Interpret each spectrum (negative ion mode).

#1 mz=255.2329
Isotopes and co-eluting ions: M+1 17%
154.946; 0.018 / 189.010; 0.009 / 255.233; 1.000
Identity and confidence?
Ion formula probably C16H31O2-. This scan alone may not settle the call. RT = 2.6 min Collision energy 40.

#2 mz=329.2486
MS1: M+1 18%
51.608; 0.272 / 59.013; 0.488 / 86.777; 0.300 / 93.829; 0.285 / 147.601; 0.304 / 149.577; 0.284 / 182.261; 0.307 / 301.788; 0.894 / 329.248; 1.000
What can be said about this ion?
The ion is C22H33O2-. This scan alone may not settle the call. Much of the strong signal is not assigned to this ion. RT = 2.6 min Collision energy 40.

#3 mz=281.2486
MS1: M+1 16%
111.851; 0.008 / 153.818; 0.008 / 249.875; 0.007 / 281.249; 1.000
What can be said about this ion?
Ion formula probably C18H33O2-. This scan alone may not settle the call. RT = 2.6 min Collision energy 40.

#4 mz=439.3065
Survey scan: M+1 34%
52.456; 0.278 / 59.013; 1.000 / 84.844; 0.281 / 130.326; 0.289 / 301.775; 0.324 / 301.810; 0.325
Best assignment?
Ion formula probably C23H44NaO6-. This ion alone may not settle the call. Much of the strong signal is not assigned to this ion. RT = 2.6 min Collision energy 40.

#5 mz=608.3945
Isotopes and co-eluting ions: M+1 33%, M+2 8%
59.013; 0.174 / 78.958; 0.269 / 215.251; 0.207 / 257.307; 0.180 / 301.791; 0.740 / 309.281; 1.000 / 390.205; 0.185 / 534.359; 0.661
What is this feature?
The ion is C30H59NO9P-. This scan alone may not settle the call. RT = 2.6 min Collision energy 40.

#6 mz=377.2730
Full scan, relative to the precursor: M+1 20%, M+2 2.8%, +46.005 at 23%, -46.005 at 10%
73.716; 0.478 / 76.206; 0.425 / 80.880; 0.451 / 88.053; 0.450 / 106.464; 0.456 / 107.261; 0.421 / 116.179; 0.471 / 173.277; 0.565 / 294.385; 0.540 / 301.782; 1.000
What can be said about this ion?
Ion formula probably C20H41O4S-. This ion alone may not settle the call. Much of the strong signal is not assigned to this ion. RT = 2.6 min Collision energy 40.

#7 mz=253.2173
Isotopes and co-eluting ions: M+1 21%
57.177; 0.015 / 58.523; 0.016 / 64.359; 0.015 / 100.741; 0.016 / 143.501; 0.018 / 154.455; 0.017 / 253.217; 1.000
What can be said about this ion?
Ion formula probably C16H29O2-. This scan alone may not settle the call. RT = 2.7 min Collision energy 40.

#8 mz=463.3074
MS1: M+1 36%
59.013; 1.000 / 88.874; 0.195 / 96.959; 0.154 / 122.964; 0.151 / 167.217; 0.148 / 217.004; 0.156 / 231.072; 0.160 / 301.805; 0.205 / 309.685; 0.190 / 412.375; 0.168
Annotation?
Ion formula probably C27H43O6-. Much of the strong signal is not assigned to this ion. RT = 2.7 min Collision energy 40.

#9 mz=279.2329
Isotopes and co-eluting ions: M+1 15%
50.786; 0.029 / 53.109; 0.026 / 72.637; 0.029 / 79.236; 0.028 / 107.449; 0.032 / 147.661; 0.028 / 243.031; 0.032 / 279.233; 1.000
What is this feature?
The ion is C18H31O2-. This scan alone may not settle the call. RT = 2.7 min Collision energy 40.

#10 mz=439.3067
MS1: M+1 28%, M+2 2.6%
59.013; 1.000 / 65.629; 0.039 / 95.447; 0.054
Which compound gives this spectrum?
Ion formula probably C23H44NaO6-. This ion alone may not settle the call. RT = 2.7 min Collision energy 40.

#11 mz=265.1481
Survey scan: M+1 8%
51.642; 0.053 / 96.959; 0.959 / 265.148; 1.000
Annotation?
[M-H]- of C12H26O4S; probably Dodecyl sulfate, CCCCCCCCCCCCOS(=O)(=O)O or a near isomer. Likely class: Organic sulfuric acids and derivatives. This scan alone may not settle the call. RT = 2.7 min Collision energy 40.
Candidates for C12H26O4S [M-H]-, with the chance of each: Dodecyl sulfate, CCCCCCCCCCCCOS(=O)(=O)O 0.74; none of these 0.26
Assigned peaks: 96.959 = HO4S-; 265.148 = C12H25O4S- (precursor)

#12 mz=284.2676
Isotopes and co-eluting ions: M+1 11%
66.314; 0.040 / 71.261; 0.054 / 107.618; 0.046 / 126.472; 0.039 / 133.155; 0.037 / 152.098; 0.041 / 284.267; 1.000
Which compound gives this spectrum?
Ion formula probably C18H35O2-. The selected precursor is its M+1 isotope peak. RT = 2.8 min Collision energy 40.

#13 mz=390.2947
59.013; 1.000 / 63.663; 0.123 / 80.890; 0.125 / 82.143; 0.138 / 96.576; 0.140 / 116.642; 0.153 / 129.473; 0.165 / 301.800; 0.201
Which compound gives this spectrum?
Ion formula probably C21H41O6-. The selected precursor is its M+1 isotope peak. RT = 2.8 min Collision energy 40.

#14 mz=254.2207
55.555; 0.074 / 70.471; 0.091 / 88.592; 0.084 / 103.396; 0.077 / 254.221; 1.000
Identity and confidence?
Ion formula probably C16H29O2-. The selected precursor is its M+1 isotope peak. RT = 2.8 min Collision energy 40.

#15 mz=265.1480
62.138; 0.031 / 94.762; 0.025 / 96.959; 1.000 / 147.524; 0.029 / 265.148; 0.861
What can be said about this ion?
The ion is C12H25O4S-. This scan alone may not settle the call. RT = 2.8 min Collision energy 40.

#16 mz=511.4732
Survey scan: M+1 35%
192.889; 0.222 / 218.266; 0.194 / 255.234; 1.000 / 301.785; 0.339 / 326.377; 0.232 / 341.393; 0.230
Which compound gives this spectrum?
The ion is C32H63O4-. This scan alone may not settle the call. RT = 2.8 min Collision energy 40.

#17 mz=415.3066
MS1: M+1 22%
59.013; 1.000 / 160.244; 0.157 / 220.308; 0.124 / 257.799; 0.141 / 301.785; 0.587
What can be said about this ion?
Ion formula probably C23H43O6-. This scan alone may not settle the call. Much of the strong signal is not assigned to this ion. RT = 2.8 min Collision energy 40.

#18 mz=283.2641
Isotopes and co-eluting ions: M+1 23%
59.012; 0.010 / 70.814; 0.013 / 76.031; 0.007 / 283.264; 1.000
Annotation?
Ion formula probably C18H35O2-. This scan alone may not settle the call. RT = 2.8 min Collision energy 40.

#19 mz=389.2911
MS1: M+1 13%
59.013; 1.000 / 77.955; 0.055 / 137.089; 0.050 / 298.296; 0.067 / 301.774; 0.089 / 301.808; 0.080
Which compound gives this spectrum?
Ion formula probably C21H41O6-. This scan alone may not settle the call. RT = 2.8 min Collision energy 40.

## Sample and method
Sample origin: Homo sapiens
Acquired on: Thermo Q Exactive HF hybrid Orbitrap
Study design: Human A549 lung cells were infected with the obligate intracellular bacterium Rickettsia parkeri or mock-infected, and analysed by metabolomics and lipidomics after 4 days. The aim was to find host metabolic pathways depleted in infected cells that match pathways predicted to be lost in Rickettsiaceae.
Sample: material: A549 cells; treatment: mock infection (DMEM only); strain: A549; time: 4 days
Dataset: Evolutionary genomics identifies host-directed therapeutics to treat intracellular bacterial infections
